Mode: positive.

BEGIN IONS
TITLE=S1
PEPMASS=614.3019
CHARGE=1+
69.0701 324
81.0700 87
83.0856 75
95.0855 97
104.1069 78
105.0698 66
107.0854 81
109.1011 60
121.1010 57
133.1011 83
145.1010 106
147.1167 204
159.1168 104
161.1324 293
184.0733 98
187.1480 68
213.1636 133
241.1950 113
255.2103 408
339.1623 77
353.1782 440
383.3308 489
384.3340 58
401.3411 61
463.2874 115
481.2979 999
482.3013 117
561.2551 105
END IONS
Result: Likely formula C27H48O10S2 ([M+NH4]+, ion C27H52NO10S2+). Retention 3.2 min.

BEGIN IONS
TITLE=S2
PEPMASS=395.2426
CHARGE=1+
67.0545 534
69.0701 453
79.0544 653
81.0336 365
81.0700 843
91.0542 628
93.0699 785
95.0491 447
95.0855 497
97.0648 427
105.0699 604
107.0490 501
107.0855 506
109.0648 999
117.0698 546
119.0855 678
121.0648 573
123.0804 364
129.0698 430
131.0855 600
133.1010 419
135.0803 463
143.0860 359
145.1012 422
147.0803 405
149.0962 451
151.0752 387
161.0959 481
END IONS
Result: Likely formula C22H34O6 ([M+H]+, ion C22H35O6+). Retention 3.0 min.
Peak assignments: m/z 67.0545 C5H7+; m/z 69.0701 C5H9+; m/z 79.0544 C6H7+; m/z 81.0336 C5H5O+; m/z 81.0700 C6H9+; m/z 91.0542 C7H7+; m/z 93.0699 C7H9+; m/z 95.0491 C6H7O+; m/z 95.0855 C7H11+; m/z 97.0648 C6H9O+; m/z 105.0699 C8H9+; m/z 107.0490 C7H7O+; m/z 107.0855 C8H11+; m/z 109.0648 C7H9O+; m/z 117.0698 C9H9+; m/z 119.0855 C9H11+; m/z 121.0648 C8H9O+; m/z 123.0804 C8H11O+; m/z 129.0698 C10H9+; m/z 131.0855 C10H11+; m/z 133.1010 C10H13+; m/z 135.0803 C9H11O+; m/z 143.0860 C11H11+; m/z 145.1012 C11H13+; m/z 147.0803 C10H11O+; m/z 149.0962 C10H13O+; m/z 151.0752 C9H11O2+; m/z 161.0959 C11H13O+

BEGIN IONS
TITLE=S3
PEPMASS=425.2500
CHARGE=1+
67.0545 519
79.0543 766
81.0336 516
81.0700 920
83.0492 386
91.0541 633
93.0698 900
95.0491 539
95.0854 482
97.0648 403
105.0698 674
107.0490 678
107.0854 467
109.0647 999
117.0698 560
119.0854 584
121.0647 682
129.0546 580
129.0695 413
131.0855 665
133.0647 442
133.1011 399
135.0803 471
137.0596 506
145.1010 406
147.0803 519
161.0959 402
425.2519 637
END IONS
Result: Fragments with one fitting formula: 145.1010 C11H13+, 133.1011 C10H13+, 131.0855 C10H11+, 129.0695 C10H9+, 129.0546 C6H9O3+, 119.0854 C9H11+, 117.0698 C9H9+, 109.0647 C7H9O+, 107.0854 C8H11+, 105.0698 C8H9+, 97.0648 C6H9O+, 95.0854 C7H11+, 95.0491 C6H7O+, 93.0698 C7H9+, 91.0541 C7H7+, 83.0492 C5H7O+, 81.0700 C6H9+, 81.0336 C5H5O+, 79.0543 C6H7+, 67.0545 C5H7+. Formula: undetermined. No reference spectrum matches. Retention 2.9 min.

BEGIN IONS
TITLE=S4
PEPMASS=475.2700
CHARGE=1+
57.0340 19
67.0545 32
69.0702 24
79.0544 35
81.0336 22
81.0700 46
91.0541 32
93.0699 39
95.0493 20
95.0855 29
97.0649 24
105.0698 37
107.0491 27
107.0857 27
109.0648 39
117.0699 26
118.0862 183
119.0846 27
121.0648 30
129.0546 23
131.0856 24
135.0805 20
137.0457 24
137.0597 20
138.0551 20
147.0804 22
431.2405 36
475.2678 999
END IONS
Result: Best ion formula, uncertain: C27H39O7+. This scan alone may not settle the call. Retention 3.0 min.
Peak assignments: m/z 57.0340 C3H5O+; m/z 67.0545 C5H7+; m/z 69.0702 C5H9+; m/z 79.0544 C6H7+; m/z 81.0336 C5H5O+; m/z 81.0700 C6H9+; m/z 91.0541 C7H7+; m/z 93.0699 C7H9+; m/z 95.0493 C6H7O+; m/z 95.0855 C7H11+; m/z 97.0649 C6H9O+; m/z 105.0698 C8H9+; m/z 107.0491 C7H7O+; m/z 107.0857 C8H11+; m/z 109.0648 C7H9O+; m/z 117.0699 C9H9+; m/z 119.0846 C9H11+; m/z 121.0648 C8H9O+; m/z 129.0546 C6H9O3+; m/z 131.0856 C10H11+; m/z 135.0805 C9H11O+; m/z 137.0597 C8H9O2+; m/z 147.0804 C10H11O+; m/z 431.2405 C25H35O6+ loss of C2H4O; m/z 475.2678 C27H39O7+ (precursor)

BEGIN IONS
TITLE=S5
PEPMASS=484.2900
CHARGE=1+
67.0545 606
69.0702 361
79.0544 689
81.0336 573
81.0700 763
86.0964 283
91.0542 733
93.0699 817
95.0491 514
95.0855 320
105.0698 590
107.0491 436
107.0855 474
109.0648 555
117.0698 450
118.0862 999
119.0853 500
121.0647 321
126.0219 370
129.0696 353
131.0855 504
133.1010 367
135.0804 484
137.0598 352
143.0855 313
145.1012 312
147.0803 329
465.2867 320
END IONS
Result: Best ion formula, uncertain: C25H42NO8+. Retention 3.2 min.
Peak assignments: m/z 67.0545 C5H7+; m/z 69.0702 C5H9+; m/z 79.0544 C6H7+; m/z 81.0336 C5H5O+; m/z 81.0700 C6H9+; m/z 86.0964 C5H12N+; m/z 91.0542 C7H7+; m/z 93.0699 C7H9+; m/z 95.0491 C6H7O+; m/z 95.0855 C7H11+; m/z 105.0698 C8H9+; m/z 107.0491 C7H7O+; m/z 107.0855 C8H11+; m/z 109.0648 C7H9O+; m/z 117.0698 C9H9+; m/z 118.0862 C5H12NO2+; m/z 119.0853 C9H11+; m/z 121.0647 C8H9O+; m/z 129.0696 C10H9+; m/z 131.0855 C10H11+; m/z 133.1010 C10H13+; m/z 135.0804 C9H11O+; m/z 137.0598 C8H9O2+; m/z 143.0855 C11H11+; m/z 145.1012 C11H13+; m/z 147.0803 C10H11O+

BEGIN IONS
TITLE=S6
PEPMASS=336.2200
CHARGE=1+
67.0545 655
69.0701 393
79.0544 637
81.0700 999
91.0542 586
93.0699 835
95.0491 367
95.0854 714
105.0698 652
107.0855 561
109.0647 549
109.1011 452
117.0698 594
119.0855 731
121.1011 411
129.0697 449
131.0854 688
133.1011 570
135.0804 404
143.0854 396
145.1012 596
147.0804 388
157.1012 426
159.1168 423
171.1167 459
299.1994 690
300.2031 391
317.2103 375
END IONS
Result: Formula candidates: C16H34NO4S+, score 0.79. If right, neutral C16H33NO4S, [M+H]+. Assuming C16H34NO4S+: assigned ions: 171.1167 C13H15+, 159.1168 C12H15+, 157.1012 C12H13+, 147.0804 C10H11O+, 145.1012 C11H13+, 143.0854 C11H11+, 135.0804 C9H11O+, 133.1011 C10H13+, 131.0854 C10H11+, 129.0697 C10H9+, 121.1011 C9H13+, 119.0855 C9H11+, 117.0698 C9H9+, 109.1011 C8H13+, 109.0647 C7H9O+, 107.0855 C8H11+, 105.0698 C8H9+, 95.0854 C7H11+, 95.0491 C6H7O+, 93.0699 C7H9+, 91.0542 C7H7+, 81.0700 C6H9+, 79.0544 C6H7+, 69.0701 C5H9+, 67.0545 C5H7+. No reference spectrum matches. Retention 3.0 min.

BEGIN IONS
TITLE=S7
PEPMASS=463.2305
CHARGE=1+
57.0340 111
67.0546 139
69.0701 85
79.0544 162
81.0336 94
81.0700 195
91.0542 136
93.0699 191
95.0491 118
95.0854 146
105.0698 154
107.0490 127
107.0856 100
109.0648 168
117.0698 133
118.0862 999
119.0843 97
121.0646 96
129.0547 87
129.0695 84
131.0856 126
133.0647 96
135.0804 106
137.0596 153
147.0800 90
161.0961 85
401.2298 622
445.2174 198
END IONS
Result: Fragments with one fitting formula: 135.0804 C9H11O+, 131.0856 C10H11+, 129.0695 C10H9+, 129.0547 C6H9O3+, 118.0862 C5H12NO2+, 117.0698 C9H9+, 109.0648 C7H9O+, 107.0856 C8H11+, 105.0698 C8H9+, 95.0854 C7H11+, 95.0491 C6H7O+, 93.0699 C7H9+, 91.0542 C7H7+, 81.0700 C6H9+, 81.0336 C5H5O+, 79.0544 C6H7+, 69.0701 C5H9+, 67.0546 C5H7+, 57.0340 C3H5O+. Formula: undetermined. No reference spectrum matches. Retention 3.1 min.

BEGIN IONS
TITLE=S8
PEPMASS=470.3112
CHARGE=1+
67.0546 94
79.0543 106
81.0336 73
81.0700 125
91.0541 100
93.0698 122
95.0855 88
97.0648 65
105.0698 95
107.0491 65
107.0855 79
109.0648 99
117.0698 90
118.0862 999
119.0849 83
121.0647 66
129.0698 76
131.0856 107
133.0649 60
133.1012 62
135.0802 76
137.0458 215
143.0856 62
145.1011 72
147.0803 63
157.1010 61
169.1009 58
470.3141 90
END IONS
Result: Formula candidates: C25H44NO7+, score 0.81. Assuming C25H44NO7+: main product ions: 169.1009 C13H13+, 157.1010 C12H13+, 147.0803 C10H11O+, 145.1011 C11H13+, 143.0856 C11H11+, 135.0802 C9H11O+, 133.1012 C10H13+, 133.0649 C9H9O+, 131.0856 C10H11+, 129.0698 C10H9+, 121.0647 C8H9O+, 119.0849 C9H11+, 118.0862 C5H12NO2+, 117.0698 C9H9+, 109.0648 C7H9O+, 107.0855 C8H11+, 107.0491 C7H7O+, 105.0698 C8H9+, 97.0648 C6H9O+, 95.0855 C7H11+, 93.0698 C7H9+, 91.0541 C7H7+, 81.0700 C6H9+, 81.0336 C5H5O+, 79.0543 C6H7+, 67.0546 C5H7+. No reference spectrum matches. Retention 3.0 min.

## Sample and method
Source given for the study: environmental samples
Mass spectrometer: Q Exactive
Preparation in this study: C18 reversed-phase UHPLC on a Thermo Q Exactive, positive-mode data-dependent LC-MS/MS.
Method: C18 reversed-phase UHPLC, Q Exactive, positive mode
Project: EMP 500 Metabolomics
